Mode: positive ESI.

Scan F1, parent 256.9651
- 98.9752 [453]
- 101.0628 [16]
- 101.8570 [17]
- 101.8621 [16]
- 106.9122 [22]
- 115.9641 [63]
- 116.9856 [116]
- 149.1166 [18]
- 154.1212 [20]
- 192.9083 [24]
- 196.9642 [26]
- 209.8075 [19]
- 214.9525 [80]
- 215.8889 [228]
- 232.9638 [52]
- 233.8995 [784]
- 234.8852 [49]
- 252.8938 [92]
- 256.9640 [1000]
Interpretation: Likely inorganic or metal-containing ion. Observed at 0.2 min.

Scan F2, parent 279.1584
- 98.9840 [218]
- 109.0653 [137] <C7H9O+ (C9H14O3 lost)>
- 123.0811 [124] <C8H11O+ (C8H12O3 lost)>
- 135.0803 [151] <C9H11O+ (C7H12O3 lost)>
- 136.1655 [100]
- 149.0231 [1000] <C8H5O3+ (C8H18O lost)>
- 163.1127 [118]
- 198.9085 [240]
- 214.1394 [104]
- 250.2755 [97]
- 252.2046 [104]
- 252.9306 [99]
- 261.1483 [141] <C16H21O3+ (H2O lost)>
- 261.1786 [122]
- 279.1547 [652]
Interpretation: C16H23O4+; most likely C16H22O4 as [M+H]+. No structure assigned. Likely class: Benzene and substituted derivatives. Observed at 0.3 min.
Structure candidates for C16H22O4 [M+H]+, most likely first: Octyl hydrogen phthalate, CCCCCCCCOC(=O)c1ccccc1C(=O)O 5%; Diisobutyl phthalate, CC(C)COC(=O)c1ccccc1C(=O)OCC(C)C 4%; Dibutyl phthalate, CCCCOC(=O)c1ccccc1C(=O)OCCCC 4%; none of these 87%

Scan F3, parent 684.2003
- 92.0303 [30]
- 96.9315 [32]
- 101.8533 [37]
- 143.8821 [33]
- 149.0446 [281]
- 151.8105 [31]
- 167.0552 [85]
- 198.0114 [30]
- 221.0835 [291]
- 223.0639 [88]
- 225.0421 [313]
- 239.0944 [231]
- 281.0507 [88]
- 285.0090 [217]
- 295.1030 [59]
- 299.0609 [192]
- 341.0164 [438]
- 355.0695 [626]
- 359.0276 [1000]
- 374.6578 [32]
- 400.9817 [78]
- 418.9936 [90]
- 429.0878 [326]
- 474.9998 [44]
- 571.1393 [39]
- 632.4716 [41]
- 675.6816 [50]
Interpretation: Likely siloxane background ion. Observed at 0.4 min.

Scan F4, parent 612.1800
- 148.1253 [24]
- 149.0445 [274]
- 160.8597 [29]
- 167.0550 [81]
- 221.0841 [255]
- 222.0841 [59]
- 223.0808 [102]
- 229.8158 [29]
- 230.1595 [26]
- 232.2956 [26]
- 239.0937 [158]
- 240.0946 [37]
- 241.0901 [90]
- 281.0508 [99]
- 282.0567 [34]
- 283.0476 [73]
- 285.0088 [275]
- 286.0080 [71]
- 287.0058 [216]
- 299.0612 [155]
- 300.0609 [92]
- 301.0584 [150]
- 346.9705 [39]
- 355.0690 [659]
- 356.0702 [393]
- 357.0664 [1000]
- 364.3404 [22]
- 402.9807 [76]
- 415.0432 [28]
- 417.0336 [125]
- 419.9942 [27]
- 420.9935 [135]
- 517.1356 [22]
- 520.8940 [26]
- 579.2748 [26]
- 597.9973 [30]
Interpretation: Likely siloxane background ion. Observed at 1.2 min.

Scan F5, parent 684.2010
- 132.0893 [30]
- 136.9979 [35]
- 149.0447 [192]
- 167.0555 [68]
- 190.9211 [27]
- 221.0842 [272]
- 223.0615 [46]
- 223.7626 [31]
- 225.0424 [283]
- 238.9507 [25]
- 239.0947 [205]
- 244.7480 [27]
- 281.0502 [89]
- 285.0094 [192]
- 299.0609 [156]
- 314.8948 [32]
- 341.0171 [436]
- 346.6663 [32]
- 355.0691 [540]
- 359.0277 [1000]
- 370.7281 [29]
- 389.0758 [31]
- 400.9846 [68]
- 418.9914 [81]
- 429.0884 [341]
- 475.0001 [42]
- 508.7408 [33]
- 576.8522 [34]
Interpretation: Likely siloxane background ion. Observed at 1.5 min.

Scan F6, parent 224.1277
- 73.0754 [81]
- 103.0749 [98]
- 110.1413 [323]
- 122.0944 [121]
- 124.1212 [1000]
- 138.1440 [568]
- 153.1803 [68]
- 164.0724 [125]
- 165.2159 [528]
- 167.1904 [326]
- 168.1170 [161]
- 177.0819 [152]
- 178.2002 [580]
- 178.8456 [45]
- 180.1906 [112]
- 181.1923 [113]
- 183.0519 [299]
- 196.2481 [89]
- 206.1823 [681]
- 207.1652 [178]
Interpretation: Composition C12H18NO3+; not identified further. A better scan would help confirm this. Much of the strong signal is not assigned to this ion. Observed at 1.5 min.

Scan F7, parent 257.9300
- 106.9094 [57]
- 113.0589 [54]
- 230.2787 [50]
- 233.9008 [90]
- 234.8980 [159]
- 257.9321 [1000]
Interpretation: Likely inorganic or metal-containing ion. Observed at 2.3 min.

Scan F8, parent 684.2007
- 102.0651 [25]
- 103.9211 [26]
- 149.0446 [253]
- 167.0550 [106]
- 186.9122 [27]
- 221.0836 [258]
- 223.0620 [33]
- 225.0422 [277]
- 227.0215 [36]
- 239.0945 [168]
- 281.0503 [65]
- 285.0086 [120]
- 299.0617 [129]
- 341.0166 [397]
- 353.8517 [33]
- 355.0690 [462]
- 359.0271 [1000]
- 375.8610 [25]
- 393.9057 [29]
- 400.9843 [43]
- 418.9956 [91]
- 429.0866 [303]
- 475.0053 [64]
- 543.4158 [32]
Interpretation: Likely siloxane background ion. Observed at 2.5 min.

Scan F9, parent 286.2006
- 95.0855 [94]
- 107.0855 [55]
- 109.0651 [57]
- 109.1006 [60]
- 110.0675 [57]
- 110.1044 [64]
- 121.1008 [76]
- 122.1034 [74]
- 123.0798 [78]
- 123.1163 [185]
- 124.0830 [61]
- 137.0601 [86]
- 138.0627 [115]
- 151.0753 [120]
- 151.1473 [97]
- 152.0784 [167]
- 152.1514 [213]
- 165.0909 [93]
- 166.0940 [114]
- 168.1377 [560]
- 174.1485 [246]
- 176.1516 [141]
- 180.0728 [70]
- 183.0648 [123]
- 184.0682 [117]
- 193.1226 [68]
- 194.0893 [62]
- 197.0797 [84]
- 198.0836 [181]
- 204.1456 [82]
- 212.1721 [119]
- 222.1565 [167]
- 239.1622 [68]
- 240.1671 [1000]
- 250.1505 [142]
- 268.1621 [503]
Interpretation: Tentative composition C15H28NO4+. A better scan would help confirm this. Observed at 2.9 min.

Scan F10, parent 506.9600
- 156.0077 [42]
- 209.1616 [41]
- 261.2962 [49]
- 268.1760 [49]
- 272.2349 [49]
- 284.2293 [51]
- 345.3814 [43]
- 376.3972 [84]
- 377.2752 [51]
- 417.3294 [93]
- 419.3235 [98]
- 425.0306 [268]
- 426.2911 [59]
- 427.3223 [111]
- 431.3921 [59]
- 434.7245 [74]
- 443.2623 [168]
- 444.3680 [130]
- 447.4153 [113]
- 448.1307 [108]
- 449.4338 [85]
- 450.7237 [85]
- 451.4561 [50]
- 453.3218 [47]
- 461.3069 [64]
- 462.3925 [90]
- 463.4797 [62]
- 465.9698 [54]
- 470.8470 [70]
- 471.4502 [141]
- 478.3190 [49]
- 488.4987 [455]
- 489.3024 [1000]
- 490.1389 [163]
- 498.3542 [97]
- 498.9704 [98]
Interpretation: Likely inorganic or metal-containing ion. A better scan would help confirm this. Observed at 2.9 min.

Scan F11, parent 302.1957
- 95.0860 [18] <C7H11+>
- 97.0646 [49] <C6H9O+>
- 99.0440 [108] <C5H7O2+>
- 99.0793 [8]
- 102.0912 [450] <C5H12NO+>
- 113.0596 [32] <C6H9O2+ (C9H19NO3 lost)>
- 115.0754 [19] <C6H11O2+ (C9H17NO3 lost)>
- 123.0807 [9]
- 123.1166 [109] <C9H15+ (C6H13NO5 lost)>
- 127.0748 [26] <C7H11O2+ (C8H17NO3 lost)>
- 128.1067 [12]
- 137.0967 [10]
- 139.0748 [10]
- 141.0542 [12]
- 157.0857 [35] <C8H13O3+ (C7H15NO2 lost)>
- 159.0662 [8]
- 167.0674 [7]
- 184.1685 [12]
- 202.1073 [28] <C9H16NO4+ (C6H12O lost)>
- 227.0916 [13]
- 227.1288 [10]
- 231.1494 [7]
- 241.1421 [11]
- 256.0966 [10]
- 256.1166 [12]
- 267.1587 [11]
- 271.8948 [6]
- 284.1087 [7]
- 302.1955 [1000] <precursor>
Interpretation: C15H28NO5+; most likely C15H27NO5 as [M+H]+. No structure assigned. A better scan would help confirm this. Observed at 3.0 min.
Structure candidates for C15H27NO5 [M+H]+, most likely first: CC1(C)CC(O)CC(C)(C)N1CCOC(=O)CCC(=O)O 30%; CC1(C)CC(OC(=O)CCC(=O)O)CC(C)(C)N1CCO 21%; none of these 49%

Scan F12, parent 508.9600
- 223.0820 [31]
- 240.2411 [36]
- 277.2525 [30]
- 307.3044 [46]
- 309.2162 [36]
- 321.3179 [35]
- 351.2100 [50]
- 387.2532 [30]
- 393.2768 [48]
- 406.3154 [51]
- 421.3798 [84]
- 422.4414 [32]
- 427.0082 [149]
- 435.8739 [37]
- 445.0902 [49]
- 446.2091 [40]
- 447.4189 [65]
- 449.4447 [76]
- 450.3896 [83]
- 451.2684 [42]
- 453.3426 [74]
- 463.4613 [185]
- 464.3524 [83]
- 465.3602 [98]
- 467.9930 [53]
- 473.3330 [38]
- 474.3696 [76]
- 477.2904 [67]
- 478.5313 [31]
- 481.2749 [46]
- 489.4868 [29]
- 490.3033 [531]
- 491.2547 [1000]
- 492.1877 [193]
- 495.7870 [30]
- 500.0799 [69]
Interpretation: Likely inorganic or metal-containing ion. A better scan would help confirm this. Observed at 3.0 min.

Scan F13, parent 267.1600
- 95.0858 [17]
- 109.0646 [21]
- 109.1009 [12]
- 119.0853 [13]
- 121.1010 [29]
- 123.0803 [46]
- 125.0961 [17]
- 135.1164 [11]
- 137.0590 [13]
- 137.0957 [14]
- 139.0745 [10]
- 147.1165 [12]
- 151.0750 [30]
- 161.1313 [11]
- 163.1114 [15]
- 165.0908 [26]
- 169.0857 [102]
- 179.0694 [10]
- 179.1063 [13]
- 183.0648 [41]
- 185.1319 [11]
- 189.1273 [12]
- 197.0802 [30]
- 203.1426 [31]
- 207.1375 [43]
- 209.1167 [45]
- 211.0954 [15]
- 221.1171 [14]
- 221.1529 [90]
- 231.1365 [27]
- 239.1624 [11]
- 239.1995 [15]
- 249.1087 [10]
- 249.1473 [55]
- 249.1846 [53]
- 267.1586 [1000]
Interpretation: Fragments with one fitting formula: 163.1114 C11H15O+, 147.1165 C11H15+, 137.0957 C9H13O+, 135.1164 C10H15+, 125.0961 C8H13O+, 123.0803 C8H11O+, 121.1010 C9H13+, 119.0853 C9H11+, 109.1009 C8H13+, 109.0646 C7H9O+, 95.0858 C7H11+. No formula scored well. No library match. Observed at 3.1 min.

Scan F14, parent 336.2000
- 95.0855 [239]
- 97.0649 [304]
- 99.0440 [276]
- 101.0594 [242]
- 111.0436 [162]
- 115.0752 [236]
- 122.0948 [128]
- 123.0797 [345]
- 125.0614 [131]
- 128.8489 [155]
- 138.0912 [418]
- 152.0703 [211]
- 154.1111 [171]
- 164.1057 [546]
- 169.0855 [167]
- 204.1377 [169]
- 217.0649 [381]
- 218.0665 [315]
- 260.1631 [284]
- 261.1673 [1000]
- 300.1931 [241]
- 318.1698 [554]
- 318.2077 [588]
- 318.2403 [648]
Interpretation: Tentative composition C15H30NO7+. This spectrum alone may not be enough to confirm it. Observed at 3.1 min.

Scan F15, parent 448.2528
- 95.0856 [185] <C7H11+>
- 97.0646 [1000] <C6H9O+>
- 99.0439 [874] <C5H7O2+>
- 101.0594 [382] <C5H9O2+>
- 104.9921 [352]
- 106.9122 [119]
- 109.0643 [449] <C7H9O+>
- 111.0802 [207] <C7H11O+>
- 113.0593 [414] <C6H9O2+>
- 115.0751 [913] <C6H11O2+>
- 120.0030 [347]
- 120.8890 [127]
- 123.0800 [221] <C8H11O+>
- 125.0590 [184] <C7H9O2+>
- 128.9530 [433]
- 131.0697 [304] <C6H11O3+>
- 145.0485 [158] <C6H9O4+>
- 157.0865 [160] <C8H13O3+>
- 169.0852 [885] <C9H13O3+>
- 185.8478 [126]
- 186.9946 [203]
- 187.0943 [138]
- 259.7829 [115]
- 284.1025 [524]
- 304.1931 [131]
- 318.1895 [158] <C15H28NO6+ (C6H10O3 lost)>
- 360.2567 [125]
- 366.1589 [122]
- 372.8844 [116]
- 388.1873 [188]
- 429.1870 [124]
- 429.2166 [119]
- 430.0985 [953]
- 430.2628 [195]
Interpretation: Tentative composition C21H38NO9+. Observed at 3.3 min.

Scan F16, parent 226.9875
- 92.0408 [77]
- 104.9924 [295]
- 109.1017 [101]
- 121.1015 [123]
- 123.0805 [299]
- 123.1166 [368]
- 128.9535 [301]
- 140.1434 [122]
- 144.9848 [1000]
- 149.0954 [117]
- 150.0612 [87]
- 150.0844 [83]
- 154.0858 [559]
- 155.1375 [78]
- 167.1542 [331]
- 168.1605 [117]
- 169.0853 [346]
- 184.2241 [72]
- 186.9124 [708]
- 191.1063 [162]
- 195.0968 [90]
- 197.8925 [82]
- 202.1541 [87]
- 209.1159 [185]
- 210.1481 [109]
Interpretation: Reads as salt cluster ion (C4H7O5Na4+). A better scan would help confirm this. Observed at 3.4 min.

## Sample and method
Source: Homo sapiens
Acquired on: LTQ Orbitrap Velos
Preparation in this study: MPLEx chloroform/methanol extraction; lipid (organic) phase analysed by LC-MS/MS on LTQ Orbitrap Velos, positive mode, HSS T3 column.
Material: primary human airway epithelial cells
Extract: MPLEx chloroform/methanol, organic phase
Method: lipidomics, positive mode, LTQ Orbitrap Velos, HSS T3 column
Time: 0 h
Treatment: icMERS-CoV infection
Title: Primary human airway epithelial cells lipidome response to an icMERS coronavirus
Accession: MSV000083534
